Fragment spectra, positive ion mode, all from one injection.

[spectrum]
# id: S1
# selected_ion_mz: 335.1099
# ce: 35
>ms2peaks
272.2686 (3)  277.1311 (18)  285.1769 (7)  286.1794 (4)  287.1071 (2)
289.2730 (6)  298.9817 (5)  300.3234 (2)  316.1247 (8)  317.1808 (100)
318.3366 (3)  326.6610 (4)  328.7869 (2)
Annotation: Best ion formula, uncertain: C12H24KO8+. Another ion of the same compound would help confirm this. Much of the strong signal is not assigned to this ion. Elutes at 35.4 min.

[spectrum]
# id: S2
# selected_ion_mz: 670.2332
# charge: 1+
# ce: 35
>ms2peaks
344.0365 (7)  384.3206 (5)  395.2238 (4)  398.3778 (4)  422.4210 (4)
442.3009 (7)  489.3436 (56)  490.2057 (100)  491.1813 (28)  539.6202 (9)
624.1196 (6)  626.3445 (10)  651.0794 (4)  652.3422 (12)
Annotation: Best ion formula, uncertain: C30H40NO16+. Elutes at 36.8 min.
Fragment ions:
- 490.2057 = C25H32NO9+
Structure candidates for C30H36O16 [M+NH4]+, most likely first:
- Hidrosmin, COc1ccc(-c2cc(=O)c3c(OCCO)cc(OC4OC(COC5OC(C)C(O)C(O)C5O)C(O)C(O)C4O)cc3o2)cc1O (0.18)
- other (0.82)

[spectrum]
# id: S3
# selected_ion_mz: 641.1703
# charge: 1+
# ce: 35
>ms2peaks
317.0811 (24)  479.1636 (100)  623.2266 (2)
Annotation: Best ion formula, uncertain: C28H33O17+. A better scan would help confirm this. Elutes at 36.7 min.

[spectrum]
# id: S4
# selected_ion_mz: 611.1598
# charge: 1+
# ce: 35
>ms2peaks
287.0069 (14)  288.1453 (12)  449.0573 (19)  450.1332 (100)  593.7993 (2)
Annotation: Best ion formula, uncertain: C27H31O16+. A better scan would help confirm this. Elutes at 36.7 min.

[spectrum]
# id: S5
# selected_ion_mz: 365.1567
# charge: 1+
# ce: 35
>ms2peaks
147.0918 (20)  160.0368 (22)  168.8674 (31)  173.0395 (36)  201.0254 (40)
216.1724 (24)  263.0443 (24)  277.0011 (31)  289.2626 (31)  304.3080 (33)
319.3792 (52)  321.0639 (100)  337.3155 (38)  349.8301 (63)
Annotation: Ion formula C14H30KO8+; adduct and structure open. Another ion of the same compound would help confirm this. Much of the strong signal is not assigned to this ion. Elutes at 36.6 min.

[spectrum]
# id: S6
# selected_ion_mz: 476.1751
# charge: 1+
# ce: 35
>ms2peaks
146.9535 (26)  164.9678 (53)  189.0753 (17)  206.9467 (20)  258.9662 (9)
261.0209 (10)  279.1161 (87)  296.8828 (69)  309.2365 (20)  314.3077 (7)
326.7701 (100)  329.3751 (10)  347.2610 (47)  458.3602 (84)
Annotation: Ion formula C20H30NO12+; adduct and structure open. A better scan would help confirm this. Much of the strong signal is not assigned to this ion. Elutes at 36.1 min.

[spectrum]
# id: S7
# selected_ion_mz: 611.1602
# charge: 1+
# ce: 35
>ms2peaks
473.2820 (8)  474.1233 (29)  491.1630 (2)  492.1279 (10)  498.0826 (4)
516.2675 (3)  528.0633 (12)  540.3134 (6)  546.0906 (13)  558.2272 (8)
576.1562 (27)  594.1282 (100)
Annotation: Best ion formula, uncertain: C27H31O16+. A better scan would help confirm this. Elutes at 35.8 min.

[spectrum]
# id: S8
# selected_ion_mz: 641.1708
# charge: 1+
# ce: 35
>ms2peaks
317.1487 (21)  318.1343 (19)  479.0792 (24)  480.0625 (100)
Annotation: Best ion formula, uncertain: C28H33O17+. A better scan would help confirm this. Much of the strong signal is not assigned to this ion. Elutes at 36.8 min.

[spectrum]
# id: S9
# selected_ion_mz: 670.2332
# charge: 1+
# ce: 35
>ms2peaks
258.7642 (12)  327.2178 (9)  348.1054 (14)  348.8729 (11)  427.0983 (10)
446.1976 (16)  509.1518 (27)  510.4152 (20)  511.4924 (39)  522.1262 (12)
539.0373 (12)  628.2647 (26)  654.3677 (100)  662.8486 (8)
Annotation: Ion formula C30H40NO16+; adduct and structure open. Another ion of the same compound would help confirm this. Much of the strong signal is not assigned to this ion. Elutes at 37.1 min.

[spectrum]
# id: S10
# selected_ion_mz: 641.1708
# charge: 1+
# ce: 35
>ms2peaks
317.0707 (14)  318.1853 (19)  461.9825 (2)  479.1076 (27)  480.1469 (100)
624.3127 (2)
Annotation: Isorhamnetin-3,7-di-O-glucoside, COc1cc(-c2oc3cc(OC4OC(CO)C(O)C(O)C4O)cc(O)c3c(=O)c2OC2OC(CO)C(O)C(O)C2O)ccc1O or a close isomer (C28H32O17, [M+H]+). Likely class: Flavonoids. A better scan would help confirm this. Elutes at 36.7 min.
Fragment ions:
- 317.0707 = C9H17O12+
- 480.1469 = C19H28O14+•

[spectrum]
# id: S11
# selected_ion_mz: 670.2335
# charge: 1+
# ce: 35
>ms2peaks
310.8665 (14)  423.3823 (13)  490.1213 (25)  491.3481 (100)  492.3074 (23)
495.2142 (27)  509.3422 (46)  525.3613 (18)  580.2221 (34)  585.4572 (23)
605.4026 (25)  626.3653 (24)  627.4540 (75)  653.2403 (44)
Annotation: Best ion formula, uncertain: C30H40NO16+. Much of the strong signal is not assigned to this ion. Elutes at 36.8 min.

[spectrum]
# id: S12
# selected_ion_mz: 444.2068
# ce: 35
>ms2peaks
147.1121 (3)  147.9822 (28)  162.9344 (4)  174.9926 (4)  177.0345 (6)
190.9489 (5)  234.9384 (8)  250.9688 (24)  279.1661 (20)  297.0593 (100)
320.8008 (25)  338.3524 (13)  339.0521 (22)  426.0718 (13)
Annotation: Ion formula C17H34NO12+; adduct and structure open. A better scan would help confirm this. Much of the strong signal is not assigned to this ion. Elutes at 35.9 min.

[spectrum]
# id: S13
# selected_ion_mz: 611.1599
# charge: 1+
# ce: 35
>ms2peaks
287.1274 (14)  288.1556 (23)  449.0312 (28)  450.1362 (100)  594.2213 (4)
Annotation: Best ion formula, uncertain: C27H31O16+. Elutes at 36.7 min.
Fragment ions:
- 287.1274 = C17H19O4+
- 450.1362 = C18H26O13+•

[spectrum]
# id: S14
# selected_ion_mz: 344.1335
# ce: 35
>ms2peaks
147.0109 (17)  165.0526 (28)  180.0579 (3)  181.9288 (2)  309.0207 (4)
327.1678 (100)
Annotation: Ion formula C15H22NO8+; adduct and structure open. A better scan would help confirm this. Much of the strong signal is not assigned to this ion. The spectrum may be mixed. Elutes at 36.7 min.

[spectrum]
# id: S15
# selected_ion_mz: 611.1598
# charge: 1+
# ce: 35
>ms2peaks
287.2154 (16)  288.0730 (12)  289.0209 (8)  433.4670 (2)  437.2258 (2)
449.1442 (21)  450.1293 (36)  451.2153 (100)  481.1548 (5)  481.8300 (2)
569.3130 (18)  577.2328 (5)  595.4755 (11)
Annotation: Ion formula C27H31O16+; adduct and structure open. A better scan would help confirm this. Much of the strong signal is not assigned to this ion. Elutes at 36.7 min.

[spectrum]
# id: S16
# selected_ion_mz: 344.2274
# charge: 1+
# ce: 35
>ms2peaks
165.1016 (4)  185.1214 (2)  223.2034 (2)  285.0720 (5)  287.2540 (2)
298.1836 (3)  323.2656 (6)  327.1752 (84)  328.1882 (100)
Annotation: Best ion formula, uncertain: C14H34NO8+. Another ion of the same compound would help confirm this. Much of the strong signal is not assigned to this ion. Elutes at 36.6 min.

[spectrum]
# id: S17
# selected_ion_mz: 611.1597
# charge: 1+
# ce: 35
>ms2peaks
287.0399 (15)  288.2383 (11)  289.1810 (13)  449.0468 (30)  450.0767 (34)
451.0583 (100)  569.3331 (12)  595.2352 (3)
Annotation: Best ion formula, uncertain: C27H31O16+. A better scan would help confirm this. Much of the strong signal is not assigned to this ion. Elutes at 36.8 min.

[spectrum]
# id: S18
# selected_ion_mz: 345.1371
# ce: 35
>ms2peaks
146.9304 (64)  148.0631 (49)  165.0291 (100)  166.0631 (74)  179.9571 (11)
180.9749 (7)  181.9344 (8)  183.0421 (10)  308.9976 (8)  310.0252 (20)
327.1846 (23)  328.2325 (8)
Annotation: Ion formula C15H22NO8+; adduct and structure open. The selected precursor is its M+1 isotope peak. Elutes at 36.8 min.

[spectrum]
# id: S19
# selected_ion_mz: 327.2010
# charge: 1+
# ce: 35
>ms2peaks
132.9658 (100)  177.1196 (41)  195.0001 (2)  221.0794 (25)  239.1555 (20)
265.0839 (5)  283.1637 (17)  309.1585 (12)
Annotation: Ion formula C14H31O8+; adduct and structure open. A better scan would help confirm this. Much of the strong signal is not assigned to this ion. Elutes at 36.5 min.

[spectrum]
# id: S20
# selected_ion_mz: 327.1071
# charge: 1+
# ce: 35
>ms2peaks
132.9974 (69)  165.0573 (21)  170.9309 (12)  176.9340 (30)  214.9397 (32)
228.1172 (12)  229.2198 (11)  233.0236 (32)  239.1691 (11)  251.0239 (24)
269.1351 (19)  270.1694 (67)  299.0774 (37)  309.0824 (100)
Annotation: Best ion formula, uncertain: C15H19O8+. Another ion of the same compound would help confirm this. Much of the strong signal is not assigned to this ion. Elutes at 37.0 min.

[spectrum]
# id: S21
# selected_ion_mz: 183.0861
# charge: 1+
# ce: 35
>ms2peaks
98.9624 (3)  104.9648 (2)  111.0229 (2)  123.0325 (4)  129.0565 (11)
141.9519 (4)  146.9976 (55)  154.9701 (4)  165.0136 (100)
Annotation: Best ion formula, uncertain: C6H15O6+. A better scan would help confirm this. Much of the strong signal is not assigned to this ion. The spectrum may be mixed. Elutes at 36.0 min.

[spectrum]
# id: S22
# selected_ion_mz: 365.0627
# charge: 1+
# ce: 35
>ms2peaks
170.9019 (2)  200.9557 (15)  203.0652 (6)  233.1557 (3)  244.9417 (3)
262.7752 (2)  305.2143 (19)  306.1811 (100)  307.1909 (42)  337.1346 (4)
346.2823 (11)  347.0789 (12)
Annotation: Ion formula C15H18KO8+; adduct and structure open. Another ion of the same compound would help confirm this. Much of the strong signal is not assigned to this ion. Elutes at 37.1 min.

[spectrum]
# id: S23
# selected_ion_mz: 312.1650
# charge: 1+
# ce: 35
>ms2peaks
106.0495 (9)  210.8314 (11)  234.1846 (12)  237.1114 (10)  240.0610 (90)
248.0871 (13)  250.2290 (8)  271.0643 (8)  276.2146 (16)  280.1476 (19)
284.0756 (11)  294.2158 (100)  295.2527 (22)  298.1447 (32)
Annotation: No annotation. Elutes at 36.3 min.

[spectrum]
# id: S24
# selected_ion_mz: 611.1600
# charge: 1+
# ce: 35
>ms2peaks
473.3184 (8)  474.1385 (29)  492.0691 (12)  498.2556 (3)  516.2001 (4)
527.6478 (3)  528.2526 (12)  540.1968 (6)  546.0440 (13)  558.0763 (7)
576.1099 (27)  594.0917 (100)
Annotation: Best ion formula, uncertain: C27H31O16+. Much of the strong signal is not assigned to this ion. Elutes at 35.8 min.

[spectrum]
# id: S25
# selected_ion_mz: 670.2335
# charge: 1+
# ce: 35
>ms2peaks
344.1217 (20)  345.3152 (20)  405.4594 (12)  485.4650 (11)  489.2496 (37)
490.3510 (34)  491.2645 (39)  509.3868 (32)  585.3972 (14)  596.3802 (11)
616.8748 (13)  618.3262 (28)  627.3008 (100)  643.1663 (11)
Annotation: Ion formula C30H40NO16+; adduct and structure open. Another ion of the same compound would help confirm this. Much of the strong signal is not assigned to this ion. Elutes at 36.9 min.

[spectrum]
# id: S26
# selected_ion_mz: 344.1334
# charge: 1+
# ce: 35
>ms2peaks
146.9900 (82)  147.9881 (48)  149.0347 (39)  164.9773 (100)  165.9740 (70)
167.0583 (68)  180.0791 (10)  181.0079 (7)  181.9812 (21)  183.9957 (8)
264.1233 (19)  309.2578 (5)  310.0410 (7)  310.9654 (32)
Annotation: Ion formula C15H22NO8+; adduct and structure open. A better scan would help confirm this. Much of the strong signal is not assigned to this ion. Elutes at 37.1 min.

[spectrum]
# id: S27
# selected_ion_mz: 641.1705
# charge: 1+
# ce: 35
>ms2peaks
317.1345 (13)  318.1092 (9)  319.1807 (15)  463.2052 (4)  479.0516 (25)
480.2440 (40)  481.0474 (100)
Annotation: Isorhamnetin-3,7-di-O-glucoside, COc1cc(-c2oc3cc(OC4OC(CO)C(O)C(O)C4O)cc(O)c3c(=O)c2OC2OC(CO)C(O)C(O)C2O)ccc1O or a close isomer (C28H32O17, [M+H]+). Likely class: Flavonoids. A better scan would help confirm this. Elutes at 37.1 min.
Fragment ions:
- 481.0474 = C16H17O17+

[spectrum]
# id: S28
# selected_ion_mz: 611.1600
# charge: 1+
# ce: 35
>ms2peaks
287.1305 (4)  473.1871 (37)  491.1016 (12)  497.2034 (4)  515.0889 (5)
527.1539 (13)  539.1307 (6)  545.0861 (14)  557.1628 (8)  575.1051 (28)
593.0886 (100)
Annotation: Best ion formula, uncertain: C27H31O16+. A better scan would help confirm this. Much of the strong signal is not assigned to this ion. Elutes at 35.7 min.

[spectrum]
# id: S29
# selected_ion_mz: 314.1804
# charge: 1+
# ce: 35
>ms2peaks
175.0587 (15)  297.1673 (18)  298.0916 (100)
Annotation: Best ion formula, uncertain: C12H28NO8+. Another ion of the same compound would help confirm this. Much of the strong signal is not assigned to this ion. Elutes at 35.5 min.

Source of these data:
Listed for the study as a whole: Petroselinum crispum, blank sample
Instrument: LTQ-FT (Thermo Fisher Scientific)
Run details: tissue: shoot; treatment: greenhouse grown, 34S labeled; organism: Petroselinum crispum
Dataset: LC-MS analysis of parsley
